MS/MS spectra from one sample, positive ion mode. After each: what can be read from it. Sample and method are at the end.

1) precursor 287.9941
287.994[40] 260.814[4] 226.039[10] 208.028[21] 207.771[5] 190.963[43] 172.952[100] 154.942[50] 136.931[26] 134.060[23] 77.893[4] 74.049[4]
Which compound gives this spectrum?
Likely inorganic or metal-containing ion. Eluted at 39 s.

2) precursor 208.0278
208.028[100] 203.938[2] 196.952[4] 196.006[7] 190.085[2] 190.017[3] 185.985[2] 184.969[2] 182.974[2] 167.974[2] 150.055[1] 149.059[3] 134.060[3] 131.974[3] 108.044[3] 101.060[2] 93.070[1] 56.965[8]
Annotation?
Mass differences fit H2O to 190.017. Small ions: 101.060 C5H9O2+. No formula scored well. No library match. Eluted at 40 s.

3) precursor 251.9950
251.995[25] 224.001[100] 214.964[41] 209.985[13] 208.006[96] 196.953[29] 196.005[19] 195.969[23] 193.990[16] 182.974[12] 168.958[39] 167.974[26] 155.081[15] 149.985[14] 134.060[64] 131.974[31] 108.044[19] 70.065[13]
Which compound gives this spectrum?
Mass differences fit CO to 224.001, C2H2O to 209.985, CO2 to 208.006. No formula scored well. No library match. Eluted at 41 s.

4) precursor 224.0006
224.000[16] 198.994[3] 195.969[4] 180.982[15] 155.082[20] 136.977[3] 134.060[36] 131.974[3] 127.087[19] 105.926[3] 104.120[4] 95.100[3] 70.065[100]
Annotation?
No formula scored well. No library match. Eluted at 43 s.

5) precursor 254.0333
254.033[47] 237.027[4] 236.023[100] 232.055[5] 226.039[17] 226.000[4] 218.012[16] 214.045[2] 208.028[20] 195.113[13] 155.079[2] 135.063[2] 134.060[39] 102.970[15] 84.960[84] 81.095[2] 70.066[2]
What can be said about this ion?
Reads as calcium adduct ion (CaC9H12NO5+). Eluted at 44 s.

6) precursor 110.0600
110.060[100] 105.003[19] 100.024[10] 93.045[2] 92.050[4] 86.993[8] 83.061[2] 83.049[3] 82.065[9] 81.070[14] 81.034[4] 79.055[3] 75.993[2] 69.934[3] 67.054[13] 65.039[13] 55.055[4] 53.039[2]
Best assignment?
Ion formula C6H8NO+; adduct and structure open. This ion alone may not settle the call. Eluted at 69 s.

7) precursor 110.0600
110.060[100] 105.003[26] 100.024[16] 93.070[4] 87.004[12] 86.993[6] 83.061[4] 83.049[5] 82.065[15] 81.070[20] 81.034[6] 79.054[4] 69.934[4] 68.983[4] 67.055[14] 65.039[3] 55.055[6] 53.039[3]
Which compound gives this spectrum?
Ion formula C6H8NO+; adduct and structure open. Eluted at 101 s.

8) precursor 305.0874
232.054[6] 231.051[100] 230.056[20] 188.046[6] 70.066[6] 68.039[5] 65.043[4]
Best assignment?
Mass differences fit C2H5NO2 to 230.056. Small ions: 70.066 C4H8N+. Formula candidates: C13H13N4O5+ 0.45; C9H19N2NaO6P+ 0.10. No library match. Eluted at 113 s.

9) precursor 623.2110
324.103[12] 323.100[100] 244.129[9][C10H18N3O4+] 155.081[4] 147.077[3] 129.102[3] 127.087[2] 126.055[3] 70.065[40][C4H8N+]
Which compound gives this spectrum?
Ion formula probably C32H32N4NaO8+. Eluted at 134 s.

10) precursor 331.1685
310.266[8] 289.013[6] 229.955[8] 222.996[6] 162.022[34][C5H8NO3S+] 135.117[100][C10H15+] 113.143[6] 95.086[14][C7H11+] 93.070[14][C7H9+] 92.960[6] 70.881[6] 70.065[30][C4H8N+]
Identity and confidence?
Ion formula probably C15H27N2O4S+. Eluted at 138 s.

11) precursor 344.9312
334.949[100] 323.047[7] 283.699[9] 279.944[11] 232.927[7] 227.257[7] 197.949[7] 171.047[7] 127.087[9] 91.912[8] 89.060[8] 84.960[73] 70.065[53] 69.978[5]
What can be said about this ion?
Likely inorganic or metal-containing ion. Eluted at 141 s.

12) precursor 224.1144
224.114[100][C9H14N5O2+ (precursor)] 209.091[5][C8H11N5O2+•] 207.149[3] 200.154[2] 167.093[27][C7H11N4O+ loss of C2H3NO] 165.026[2] 165.008[3] 139.098[12][C6H11N4+ loss of C3H3NO2] 137.993[3] 59.024[2]
What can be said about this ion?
Ion formula probably C9H14N5O2+. Eluted at 155 s.
Chance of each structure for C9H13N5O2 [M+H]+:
  8-(dimethylamino)-1,3-dimethyl-7H-purine-2,6-dione, CN(C)c1nc2c([nH]1)c(=O)n(C)c(=O)n2C: 0.20
  1,3,7-trimethyl-8-(methylamino)purine-2,6-dione, CNc1nc2c(c(=O)n(C)c(=O)n2C)n1C: 0.06
  8-amino-3-ethyl-1,7-dimethylpurine-2,6-dione, CCn1c(=O)n(C)c(=O)c2c1nc(N)n2C: 0.06
  other: 0.68

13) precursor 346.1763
302.118[3] 301.118[41][C16H17N2O4+ loss of C2H7N] 283.108[22][C16H15N2O3+ loss of C2H9NO] 260.111[8] 259.108[100][C14H15N2O3+ loss of C4H9NO] 166.050[19][C8H8NO3+] 136.076[7][C8H10NO+] 124.039[60][C6H6NO2+] 108.044[11][C6H6NO+] 94.065[3] 93.057[2] 70.065[4]
What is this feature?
Likely formula C18H20N2O4 ([M+NH4]+, ion C18H24N3O4+). Eluted at 168 s.

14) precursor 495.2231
450.166[14][C24H24N3O6+ loss of C2H7N] 432.156[5][C24H22N3O5+ loss of C2H9NO] 409.156[13] 408.155[90][C22H22N3O5+ loss of C4H9NO] 390.143[14][C22H20N3O4+] 366.146[34][C20H20N3O4+] 315.098[26][C16H15N2O5+] 274.090[15] 273.114[6][C17H13N4+] 273.087[100][C14H13N2O4+] 257.093[4][C14H13N2O3+] 255.076[6][C14H11N2O3+] 231.077[4][C12H11N2O3+] 216.091[5] 213.066[15][C12H9N2O2+] 108.044[5][C6H6NO+] 86.096[9][C5H12N+] 70.065[21][C4H8N+]
Identity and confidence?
Ion formula probably C26H31N4O6+. Eluted at 185 s.

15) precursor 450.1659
408.155[48][C22H22N3O5+ loss of C2H2O] 390.144[8][C22H20N3O4+ loss of C2H4O2] 366.145[40][C20H20N3O4+ loss of C4H4O2] 315.098[26][C16H15N2O5+] 273.087[100][C14H13N2O4+] 258.098[4] 257.093[5][C14H13N2O3+] 255.076[17][C14H11N2O3+] 245.093[3] 231.076[9][C12H11N2O3+] 227.082[11][C13H11N2O2+] 216.089[4] 215.081[14][C12H11N2O2+] 214.050[7][C12H8NO3+] 213.066[20][C12H9N2O2+] 199.062[4] 185.071[3] 108.044[9][C6H6NO+]
What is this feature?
Likely formula C24H23N3O6 ([M+H]+, ion C24H24N3O6+). Eluted at 185 s.
Chance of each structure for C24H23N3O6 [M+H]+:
  CC(=O)Nc1ccc(Oc2cc(NC(C)=O)cc(Oc3ccc(NC(C)=O)cc3)c2O)cc1: 0.08
  COc1cc2c(cc1OC)-c1cc(N(C(C)=O)c3ccc4c(c3)OCCO4)nc(=O)n1CC2: 0.06
  other: 0.86

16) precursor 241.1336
241.134[56][C15H17N2O+ (precursor)] 230.924[3] 186.067[21] 181.047[4] 168.057[92][C12H8O+•] 159.065[4] 122.068[4] 121.065[100][C8H9O+] 108.927[3] 73.083[3]
Best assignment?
Likely formula C15H16N2O ([M+H]+, ion C15H17N2O+). Eluted at 203 s.

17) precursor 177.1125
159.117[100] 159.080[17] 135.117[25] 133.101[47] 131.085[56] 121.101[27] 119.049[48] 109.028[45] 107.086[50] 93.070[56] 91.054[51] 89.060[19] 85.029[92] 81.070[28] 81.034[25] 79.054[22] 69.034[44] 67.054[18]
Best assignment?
Ion formula probably C8H17O4+. Eluted at 262 s.

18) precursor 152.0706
152.071[100][C8H10NO2+ (precursor)] 134.060[4][C8H8NO+ loss of H2O] 129.979[4] 125.060[7][C7H9O2+ loss of HCN] 111.968[8] 111.081[3] 111.063[2] 111.044[4][C6H7O2+ loss of C2H3N] 110.060[89][C6H8NO+ loss of C2H2O] 109.101[6] 109.029[4][C6H5O2+ loss of C2H5N] 107.086[9] 95.085[11] 95.049[2] 81.070[8][C6H9+ loss of C2HNO2] 81.034[9][C5H5O+ loss of C3H5NO] 70.942[4] 67.055[5][C5H7+ loss of C3H3NO2]
Which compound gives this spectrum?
Likely formula C8H9NO2 ([M+H]+, ion C8H10NO2+). Eluted at 282 s.
Chance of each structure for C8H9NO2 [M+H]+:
  Acetaminophen, CC(=O)Nc1ccc(O)cc1: 0.25
  3-Acetamidophenol, CC(=O)Nc1cccc(O)c1: 0.13
  N-(6-oxocyclohexa-1,4-dien-1-yl)acetamide, CC(=O)NC1=CCC=CC1=O: 0.03
  other: 0.59

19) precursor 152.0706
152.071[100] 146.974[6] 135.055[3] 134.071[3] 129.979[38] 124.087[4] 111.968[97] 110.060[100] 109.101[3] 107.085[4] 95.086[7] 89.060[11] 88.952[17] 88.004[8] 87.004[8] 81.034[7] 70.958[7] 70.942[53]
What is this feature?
Likely formula C8H9NO2 ([M+H]+, ion C8H10NO2+). Eluted at 376 s.

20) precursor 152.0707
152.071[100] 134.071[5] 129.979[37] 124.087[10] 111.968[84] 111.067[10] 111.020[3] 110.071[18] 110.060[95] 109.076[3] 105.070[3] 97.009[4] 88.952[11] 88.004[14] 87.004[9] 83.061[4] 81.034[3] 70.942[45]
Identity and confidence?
Likely formula C8H9NO2 ([M+H]+, ion C8H10NO2+). Eluted at 406 s.

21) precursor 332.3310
332.331[100][C23H42N+ (precursor)] 240.269[11][C16H34N+ loss of C7H8] 192.005[5] 160.206[5] 106.865[5] 91.054[40][C7H7+] 81.876[5] 58.066[6][C3H8N+] 53.985[4] 50.037[4]
Best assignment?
[M]+ of C23H42N: Benzyl-dimethyl-tetradecylammonium, CCCCCCCCCCCCCC[N+](C)(C)Cc1ccccc1, or an isomer much like it. This scan alone may not settle the call. Eluted at 424 s.
Chance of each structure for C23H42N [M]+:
  Benzyl-dimethyl-tetradecylammonium, CCCCCCCCCCCCCC[N+](C)(C)Cc1ccccc1: 0.92
  other: 0.08

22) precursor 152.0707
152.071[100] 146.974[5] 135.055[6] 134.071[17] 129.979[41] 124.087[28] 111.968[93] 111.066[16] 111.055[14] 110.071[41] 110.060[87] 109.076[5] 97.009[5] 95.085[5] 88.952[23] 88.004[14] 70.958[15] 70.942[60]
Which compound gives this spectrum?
Likely formula C8H9NO2 ([M+H]+, ion C8H10NO2+). Eluted at 457 s.

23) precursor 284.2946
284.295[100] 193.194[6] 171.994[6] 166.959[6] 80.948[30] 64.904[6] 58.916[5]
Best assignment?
Ion formula probably C18H38NO+. Eluted at 490 s.

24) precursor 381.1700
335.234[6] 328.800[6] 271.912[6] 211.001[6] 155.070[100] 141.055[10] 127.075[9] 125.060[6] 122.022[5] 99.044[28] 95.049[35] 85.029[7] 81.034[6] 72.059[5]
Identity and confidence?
Formula candidates: C23H25O5+ 0.86. The first would be C23H24O5 as [M+H]+. Under C23H25O5+: fragments: 155.070 C8H11O3+, 141.055 C7H9O3+, 127.075 C7H11O2+, 125.060 C7H9O2+, 99.044 C5H7O2+, 95.049 C6H7O+, 85.029 C4H5O2+, 81.034 C5H5O+. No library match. Eluted at 712 s.

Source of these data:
Source: Homo sapiens
Acquired on: Q Exactive
Study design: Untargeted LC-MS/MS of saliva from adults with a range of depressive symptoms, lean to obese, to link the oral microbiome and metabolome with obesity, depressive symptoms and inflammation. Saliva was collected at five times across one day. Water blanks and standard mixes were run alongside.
Material: saliva
Time: 19:00 h
Extract: 80% methanol
Study: SEED - Saliva Dataset
MassIVE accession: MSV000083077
